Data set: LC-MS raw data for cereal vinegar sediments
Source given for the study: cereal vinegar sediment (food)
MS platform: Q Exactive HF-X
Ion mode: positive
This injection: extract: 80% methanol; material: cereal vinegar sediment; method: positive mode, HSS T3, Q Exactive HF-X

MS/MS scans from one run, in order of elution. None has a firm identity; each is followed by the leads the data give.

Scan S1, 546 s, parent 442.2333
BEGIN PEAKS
mz 70.066 intens 191 C4H8N+
mz 72.082 intens 318 C4H10N+
mz 81.034 intens 77 C5H5O+
mz 83.050 intens 76 C5H7O+
mz 86.097 intens 261 C5H12N+
mz 96.045 intens 358 C5H6NO+
mz 97.029 intens 55 C5H5O2+
mz 110.072 intens 45 C5H8N3+
mz 116.071 intens 73 C5H10NO2+
mz 120.081 intens 142 C8H10N+
mz 142.087 intens 47 C7H12NO2+
mz 144.102 intens 60 C7H14NO2+
mz 154.123 intens 471 C9H16NO+
mz 164.071 intens 74 C9H10NO2+
mz 166.087 intens 108 C9H12NO2+
mz 177.055 intens 55 C10H9O3+
mz 182.118 intens 114 C10H16NO2+
mz 245.129 intens 278 C14H17N2O2+
mz 249.130 intens 62
mz 249.160 intens 1000 C14H21N2O2+
mz 256.096 intens 147
mz 262.123 intens 49
mz 274.107 intens 137
mz 277.155 intens 61 C15H21N2O3+
mz 278.117 intens 62
mz 295.166 intens 303 C15H23N2O4+
mz 348.086 intens 73
mz 424.140 intens 84
END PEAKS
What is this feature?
[M+H]+ of C24H31N3O5; a weak lead is Leu-Tyr-Phe, CC(C)CC(N)C(=O)NC(Cc1ccc(O)cc1)C(=O)NC(Cc1ccccc1)C(=O)O or something close to it.

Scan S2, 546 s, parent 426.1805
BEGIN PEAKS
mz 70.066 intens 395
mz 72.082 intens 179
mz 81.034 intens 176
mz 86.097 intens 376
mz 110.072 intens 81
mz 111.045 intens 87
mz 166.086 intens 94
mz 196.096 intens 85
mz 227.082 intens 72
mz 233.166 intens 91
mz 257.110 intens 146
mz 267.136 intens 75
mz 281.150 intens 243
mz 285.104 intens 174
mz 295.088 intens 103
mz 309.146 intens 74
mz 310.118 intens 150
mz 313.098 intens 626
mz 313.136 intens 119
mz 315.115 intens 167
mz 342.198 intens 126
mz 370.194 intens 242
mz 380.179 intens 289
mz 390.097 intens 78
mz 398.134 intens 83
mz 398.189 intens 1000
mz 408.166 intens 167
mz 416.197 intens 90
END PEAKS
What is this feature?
Neutral losses: CO to 398.189. Low-mass fragments fit 111.045 C6H7O2+, 110.072 C5H8N3+, 86.097 C5H12N+, 81.034 C5H5O+, 70.066 C4H8N+. Possible markers: 86.097 (leucine or isoleucine immonium), 70.066 (proline immonium). Formula candidates: C18H28N5O5S+ 0.10. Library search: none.

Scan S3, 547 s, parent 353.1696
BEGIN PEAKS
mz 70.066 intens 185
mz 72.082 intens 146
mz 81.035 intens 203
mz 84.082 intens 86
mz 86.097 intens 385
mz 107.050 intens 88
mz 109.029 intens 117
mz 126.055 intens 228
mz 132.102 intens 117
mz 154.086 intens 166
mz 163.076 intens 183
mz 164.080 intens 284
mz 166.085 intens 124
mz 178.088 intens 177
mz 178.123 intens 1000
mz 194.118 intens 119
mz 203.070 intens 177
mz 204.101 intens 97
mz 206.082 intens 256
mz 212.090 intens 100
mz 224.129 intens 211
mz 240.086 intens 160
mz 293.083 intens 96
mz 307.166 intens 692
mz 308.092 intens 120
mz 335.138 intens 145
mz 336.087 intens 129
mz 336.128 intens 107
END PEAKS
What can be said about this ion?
Neutral losses: CH2O2 to 307.166, C5H7NO3 to 224.129. Low-mass fragments fit 132.102 C6H14NO2+, 126.055 C6H8NO2+, 109.029 C6H5O2+, 107.050 C7H7O+, 86.097 C5H12N+, 84.082 C5H10N+, 72.082 C4H10N+, 70.066 C4H8N+. Possible markers: 86.097 (leucine or isoleucine immonium), 70.066 (proline immonium). Formula candidates: C17H25N2O6+ 0.39. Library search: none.

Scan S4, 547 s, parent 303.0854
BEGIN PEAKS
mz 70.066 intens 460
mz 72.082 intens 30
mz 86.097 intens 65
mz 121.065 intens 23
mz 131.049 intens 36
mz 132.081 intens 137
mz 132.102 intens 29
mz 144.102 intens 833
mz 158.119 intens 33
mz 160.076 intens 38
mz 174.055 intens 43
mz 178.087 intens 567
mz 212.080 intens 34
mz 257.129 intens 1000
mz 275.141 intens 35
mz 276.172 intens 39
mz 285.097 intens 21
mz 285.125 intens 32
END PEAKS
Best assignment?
Low-mass fragments fit 144.102 C7H14NO2+, 132.081 C9H10N+, 86.097 C5H12N+, 70.066 C4H8N+. Possible markers: 70.066 (proline immonium). Formula: undetermined. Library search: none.

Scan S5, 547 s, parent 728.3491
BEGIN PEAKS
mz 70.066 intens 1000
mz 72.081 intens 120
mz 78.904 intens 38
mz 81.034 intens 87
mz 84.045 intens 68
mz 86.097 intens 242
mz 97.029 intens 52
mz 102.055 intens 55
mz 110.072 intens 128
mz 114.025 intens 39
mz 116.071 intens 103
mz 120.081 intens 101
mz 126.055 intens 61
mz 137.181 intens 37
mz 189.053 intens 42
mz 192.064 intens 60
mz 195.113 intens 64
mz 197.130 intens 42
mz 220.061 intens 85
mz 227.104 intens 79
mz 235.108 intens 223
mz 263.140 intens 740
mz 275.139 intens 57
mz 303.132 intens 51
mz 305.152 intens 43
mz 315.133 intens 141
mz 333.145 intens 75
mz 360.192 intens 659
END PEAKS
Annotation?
Low-mass fragments fit 126.055 C6H8NO2+, 120.081 C8H10N+, 116.071 C5H10NO2+, 110.072 C5H8N3+, 102.055 C4H8NO2+, 97.029 C5H5O2+, 86.097 C5H12N+, 84.045 C4H6NO+, 81.034 C5H5O+, 72.081 C4H10N+, 70.066 C4H8N+. Possible markers: 86.097 (leucine or isoleucine immonium), 70.066 (proline immonium). Formula: undetermined. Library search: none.

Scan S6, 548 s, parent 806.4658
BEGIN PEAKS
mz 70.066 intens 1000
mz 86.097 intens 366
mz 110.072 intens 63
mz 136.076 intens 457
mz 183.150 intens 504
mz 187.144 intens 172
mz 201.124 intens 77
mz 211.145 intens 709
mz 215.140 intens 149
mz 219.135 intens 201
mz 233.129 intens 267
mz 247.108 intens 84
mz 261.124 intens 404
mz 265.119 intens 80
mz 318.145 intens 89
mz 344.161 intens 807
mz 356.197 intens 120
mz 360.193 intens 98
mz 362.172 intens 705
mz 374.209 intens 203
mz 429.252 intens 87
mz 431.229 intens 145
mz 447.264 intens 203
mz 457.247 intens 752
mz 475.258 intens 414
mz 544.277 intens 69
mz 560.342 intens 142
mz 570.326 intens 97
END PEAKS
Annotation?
Low-mass fragments fit 136.076 C8H10NO+, 110.072 C5H8N3+, 86.097 C5H12N+, 70.066 C4H8N+. Possible markers: 136.076 (tyrosine immonium), 86.097 (leucine or isoleucine immonium), 70.066 (proline immonium). Formula: undetermined. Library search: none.

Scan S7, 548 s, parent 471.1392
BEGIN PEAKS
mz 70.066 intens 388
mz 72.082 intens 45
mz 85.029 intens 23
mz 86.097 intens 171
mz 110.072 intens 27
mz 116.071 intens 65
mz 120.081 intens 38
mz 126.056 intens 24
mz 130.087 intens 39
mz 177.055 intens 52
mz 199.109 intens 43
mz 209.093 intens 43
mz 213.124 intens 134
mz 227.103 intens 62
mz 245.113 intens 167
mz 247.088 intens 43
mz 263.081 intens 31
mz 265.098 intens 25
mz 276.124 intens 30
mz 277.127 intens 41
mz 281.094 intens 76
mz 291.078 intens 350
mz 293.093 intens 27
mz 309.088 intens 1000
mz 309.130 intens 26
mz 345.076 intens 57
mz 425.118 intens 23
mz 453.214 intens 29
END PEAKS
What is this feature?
Neutral losses: C6H10O5 to 309.088, C6H12O6 to 291.078. Low-mass fragments fit 116.071 C5H10NO2+, 86.097 C5H12N+, 70.066 C4H8N+. Possible markers: 86.097 (leucine or isoleucine immonium), 70.066 (proline immonium). Formula: undetermined. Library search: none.

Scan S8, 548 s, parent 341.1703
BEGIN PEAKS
mz 70.066 intens 122 C4H8N+
mz 81.034 intens 52 C5H5O+
mz 86.097 intens 183 C5H12N+
mz 103.055 intens 58 C8H7+
mz 107.050 intens 109 C7H7O+
mz 109.029 intens 62 C6H5O2+
mz 123.044 intens 98 C7H7O2+
mz 131.050 intens 214 C9H7O+
mz 137.060 intens 91 C8H9O2+
mz 149.060 intens 65 C9H9O2+
mz 156.082 intens 96 C11H10N+
mz 166.123 intens 82 C10H16NO+
mz 168.081 intens 105 C12H10N+
mz 179.119 intens 57 C10H15N2O+
mz 182.083 intens 95 C9H12NO3+
mz 185.072 intens 176 C11H9N2O+
mz 191.119 intens 83 C11H15N2O+
mz 194.082 intens 270 C10H12NO3+
mz 195.055 intens 141
mz 213.067 intens 1000
mz 265.087 intens 121
mz 277.134 intens 72
mz 296.103 intens 119
mz 297.147 intens 76
mz 305.130 intens 147
mz 323.097 intens 83
mz 323.139 intens 664 C16H21NO6+•
mz 324.138 intens 175
END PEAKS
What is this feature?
Ion formula probably C16H25N2O6+. This scan alone may not settle the call.

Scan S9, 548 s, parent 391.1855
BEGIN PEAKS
mz 70.066 intens 138 C4H8N+
mz 72.081 intens 63 C4H10N+
mz 86.097 intens 142 C5H12N+
mz 96.045 intens 609 C5H6NO+
mz 103.055 intens 170 C8H7+
mz 105.071 intens 603 C8H9+
mz 120.081 intens 521 C8H10N+
mz 131.050 intens 235 C9H7O+
mz 135.044 intens 96 C8H7O2+
mz 136.062 intens 70
mz 146.061 intens 1000 C9H8NO+
mz 149.060 intens 67 C9H9O2+
mz 164.072 intens 160 C9H10NO2+
mz 166.087 intens 271 C9H12NO2+
mz 176.071 intens 73 C10H10NO2+
mz 192.066 intens 377 C10H10NO3+
mz 222.129 intens 201 C16H16N+
mz 244.098 intens 76 C14H14NO3+
mz 246.114 intens 63 C14H16NO3+
mz 247.145 intens 114 C14H19N2O2+
mz 250.123 intens 204 C17H16NO+
mz 251.082 intens 215
mz 254.119 intens 139 C16H16NO2+
mz 268.134 intens 299 C17H18NO2+
mz 296.130 intens 161 C18H18NO3+ (loss of C2H9NO3)
mz 327.171 intens 76 C19H23N2O3+ (loss of CH2O2 + H2O)
mz 345.188 intens 299
mz 373.172 intens 95
END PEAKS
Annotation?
Ion formula probably C20H27N2O6+. This scan alone may not settle the call.

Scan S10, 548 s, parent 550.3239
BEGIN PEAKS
mz 70.066 intens 107 C4H8N+
mz 86.097 intens 1000 C5H12N+
mz 116.071 intens 148 C5H10NO2+
mz 199.181 intens 47 C11H23N2O+
mz 209.093 intens 48 C10H13N2O3+
mz 213.125 intens 30
mz 229.157 intens 39
mz 294.183 intens 120 C15H24N3O3+
mz 322.177 intens 41 C16H24N3O4+
END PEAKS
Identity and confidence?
Ion C27H44N5O7+, likely [M+H]+ of C27H43N5O7; structure open. Another ion of the same compound would help confirm this.

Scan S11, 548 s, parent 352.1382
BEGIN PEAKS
mz 70.066 intens 60 C4H8N+
mz 73.030 intens 26
mz 81.034 intens 50 C5H5O+
mz 86.097 intens 91 C5H12N+
mz 96.045 intens 33
mz 97.030 intens 55 C5H5O2+
mz 109.029 intens 31
mz 112.077 intens 22
mz 124.077 intens 30
mz 135.081 intens 24
mz 140.071 intens 108 C7H10NO2+
mz 163.076 intens 1000 C10H11O2+
mz 178.123 intens 39
mz 189.056 intens 31
mz 202.052 intens 23
mz 208.098 intens 136 C11H14NO3+
mz 211.144 intens 29
mz 220.061 intens 73 C11H10NO4+
mz 220.098 intens 156 C12H14NO3+
mz 222.105 intens 24
mz 249.124 intens 26
mz 253.125 intens 31
mz 288.126 intens 23
mz 307.169 intens 27
mz 316.121 intens 42
mz 334.125 intens 34
mz 334.173 intens 32
mz 352.140 intens 489 C17H22NO7+ precursor
END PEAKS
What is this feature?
Ion formula probably C17H22NO7+. This scan alone may not settle the call.

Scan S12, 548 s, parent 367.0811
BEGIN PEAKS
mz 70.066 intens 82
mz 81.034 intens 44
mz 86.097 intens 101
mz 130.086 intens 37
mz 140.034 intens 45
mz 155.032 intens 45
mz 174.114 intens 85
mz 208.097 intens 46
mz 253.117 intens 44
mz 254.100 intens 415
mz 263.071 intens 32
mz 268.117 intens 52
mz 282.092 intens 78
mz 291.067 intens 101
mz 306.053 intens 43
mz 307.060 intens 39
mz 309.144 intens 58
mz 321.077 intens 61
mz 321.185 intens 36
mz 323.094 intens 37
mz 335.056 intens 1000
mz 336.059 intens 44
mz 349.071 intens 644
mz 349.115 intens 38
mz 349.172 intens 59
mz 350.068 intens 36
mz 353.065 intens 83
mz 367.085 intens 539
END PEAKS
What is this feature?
Neutral losses: H2O to 349.071, CH4O to 335.056. Low-mass fragments fit 174.114 C8H16NO3+, 86.097 C5H12N+, 70.066 C4H8N+. Formula: undetermined. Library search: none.

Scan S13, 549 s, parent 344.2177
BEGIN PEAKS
mz 70.066 intens 100 C4H8N+
mz 72.082 intens 173 C4H10N+
mz 81.034 intens 60 C5H5O+
mz 86.097 intens 1000 C5H12N+
mz 88.040 intens 45 C3H6NO2+
mz 96.045 intens 50 C5H6NO+
mz 128.107 intens 58 C7H14NO+
mz 132.102 intens 68 C6H14NO2+
mz 150.092 intens 129 C9H12NO+
mz 158.097 intens 194 C11H12N+
mz 168.102 intens 74 C9H14NO2+
mz 186.113 intens 189 C9H16NO3+
mz 189.124 intens 77 C8H17N2O3+
mz 201.056 intens 82
mz 206.082 intens 60
mz 215.118 intens 43 C13H15N2O+
mz 229.097 intens 176
mz 232.098 intens 41
mz 249.059 intens 196
mz 256.097 intens 48
mz 258.135 intens 46 C12H20NO5+ (loss of C4H10N2)
mz 298.109 intens 57
mz 299.103 intens 120
mz 299.140 intens 452
mz 301.156 intens 133
mz 326.103 intens 61
mz 326.140 intens 75
mz 327.098 intens 127
END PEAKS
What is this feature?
Ion formula probably C16H30N3O5+.

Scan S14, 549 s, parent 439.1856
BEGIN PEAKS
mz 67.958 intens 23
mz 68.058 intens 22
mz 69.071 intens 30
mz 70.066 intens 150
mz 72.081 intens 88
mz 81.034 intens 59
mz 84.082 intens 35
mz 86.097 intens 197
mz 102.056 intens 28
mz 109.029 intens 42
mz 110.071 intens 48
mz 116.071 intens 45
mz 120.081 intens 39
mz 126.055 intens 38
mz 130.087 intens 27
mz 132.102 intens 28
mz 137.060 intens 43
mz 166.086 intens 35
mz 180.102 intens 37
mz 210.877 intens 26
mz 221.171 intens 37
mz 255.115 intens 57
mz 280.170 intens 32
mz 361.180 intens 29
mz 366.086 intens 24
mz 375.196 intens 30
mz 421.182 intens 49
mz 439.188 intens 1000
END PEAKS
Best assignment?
Low-mass fragments fit 132.102 C6H14NO2+, 130.087 C6H12NO2+, 126.055 C6H8NO2+, 120.081 C8H10N+, 116.071 C5H10NO2+, 109.029 C6H5O2+, 102.056 C4H8NO2+, 86.097 C5H12N+, 84.082 C5H10N+, 81.034 C5H5O+, 72.081 C4H10N+, 70.066 C4H8N+, 69.071 C5H9+. Possible markers: 120.081 (phenylalanine immonium), 86.097 (leucine or isoleucine immonium), 84.082 (lysine or pipecolate immonium). Formula: undetermined. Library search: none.

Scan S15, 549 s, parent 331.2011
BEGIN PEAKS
mz 69.071 intens 41 C5H9+
mz 70.066 intens 74 C4H8N+
mz 81.034 intens 70 C5H5O+
mz 86.097 intens 400 C5H12N+
mz 109.029 intens 38 C6H5O2+
mz 132.103 intens 111 C6H14NO2+
mz 144.102 intens 809 C7H14NO2+
mz 147.092 intens 71 C9H11N2+
mz 172.097 intens 72 C8H14NO3+
mz 172.133 intens 81 C9H18NO2+
mz 190.063 intens 73
mz 244.097 intens 47
mz 251.118 intens 41
mz 261.123 intens 111
mz 268.096 intens 37
mz 271.099 intens 39
mz 271.182 intens 72 C17H23N2O+ (loss of C2H4O2)
mz 272.093 intens 46
mz 285.123 intens 76
mz 286.108 intens 52
mz 299.090 intens 42
mz 313.078 intens 46
mz 313.117 intens 67
mz 313.153 intens 63
mz 313.214 intens 226
mz 314.066 intens 70
mz 314.104 intens 58
mz 331.202 intens 1000 C19H27N2O3+ precursor
END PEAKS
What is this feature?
Ion formula probably C19H27N2O3+. Another ion of the same compound would help confirm this.

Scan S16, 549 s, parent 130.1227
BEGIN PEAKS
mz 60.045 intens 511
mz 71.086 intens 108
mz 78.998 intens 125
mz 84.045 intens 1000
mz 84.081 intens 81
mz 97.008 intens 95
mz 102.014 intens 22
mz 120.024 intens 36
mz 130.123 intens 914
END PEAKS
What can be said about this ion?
Ion C7H16NO+, likely [M+H]+ of C7H15NO; structure open.

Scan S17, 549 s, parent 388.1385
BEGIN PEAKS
mz 70.066 intens 635 C4H8N+
mz 72.081 intens 61 C4H10N+
mz 81.034 intens 51 C5H5O+
mz 84.045 intens 39
mz 86.097 intens 1000 C5H12N+
mz 98.061 intens 214 C5H8NO+
mz 109.029 intens 35
mz 116.071 intens 399 C5H10NO2+
mz 120.081 intens 78 C8H10N+
mz 126.056 intens 442 C6H8NO2+
mz 136.076 intens 41 C8H10NO+
mz 137.060 intens 41 C8H9O2+
mz 144.102 intens 53 C7H14NO2+
mz 149.060 intens 40 C9H9O2+
mz 158.118 intens 36
mz 167.119 intens 37
mz 194.118 intens 140 C11H16NO2+
mz 195.114 intens 62
mz 217.134 intens 48
mz 241.155 intens 57
mz 245.130 intens 133
mz 252.161 intens 34
mz 256.097 intens 62
mz 274.108 intens 58 C15H16NO4+
mz 291.171 intens 430
mz 342.134 intens 51 C19H20NO5+ (loss of CH2O2)
mz 370.128 intens 73
mz 370.182 intens 117
END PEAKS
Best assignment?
Ion formula probably C20H22NO7+.

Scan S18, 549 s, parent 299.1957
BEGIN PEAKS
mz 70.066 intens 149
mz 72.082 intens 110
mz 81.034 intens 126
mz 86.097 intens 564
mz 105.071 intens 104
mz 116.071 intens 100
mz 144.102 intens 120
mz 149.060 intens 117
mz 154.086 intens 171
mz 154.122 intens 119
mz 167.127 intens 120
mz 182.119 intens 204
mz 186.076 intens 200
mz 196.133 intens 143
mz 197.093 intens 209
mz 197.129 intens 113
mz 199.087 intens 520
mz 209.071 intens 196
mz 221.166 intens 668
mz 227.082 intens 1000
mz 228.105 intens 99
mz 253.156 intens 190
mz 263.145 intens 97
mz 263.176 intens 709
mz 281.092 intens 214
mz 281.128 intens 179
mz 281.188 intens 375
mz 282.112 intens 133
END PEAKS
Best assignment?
Neutral losses: H2O to 281.188, 2 H2O to 263.176, C2H6O to 253.156. Low-mass fragments fit 144.102 C7H14NO2+, 116.071 C5H10NO2+, 105.071 C8H9+, 86.097 C5H12N+, 81.034 C5H5O+, 72.082 C4H10N+, 70.066 C4H8N+. Possible markers: 86.097 (leucine or isoleucine immonium). Formula: undetermined. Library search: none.

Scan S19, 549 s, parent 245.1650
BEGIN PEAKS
mz 70.066 intens 1000 C4H8N+
mz 86.097 intens 127 C5H12N+
mz 98.061 intens 119 C5H8NO+
mz 120.081 intens 777 C8H10N+
mz 121.085 intens 28
mz 154.074 intens 73
mz 172.113 intens 27
mz 175.090 intens 26
mz 197.129 intens 187
mz 200.071 intens 35
mz 203.070 intens 49
mz 217.134 intens 152 C13H17N2O+ (loss of C2H4)
mz 245.162 intens 37
END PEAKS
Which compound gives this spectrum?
Ion C15H21N2O+, likely [M+H]+ of C15H20N2O; structure open.
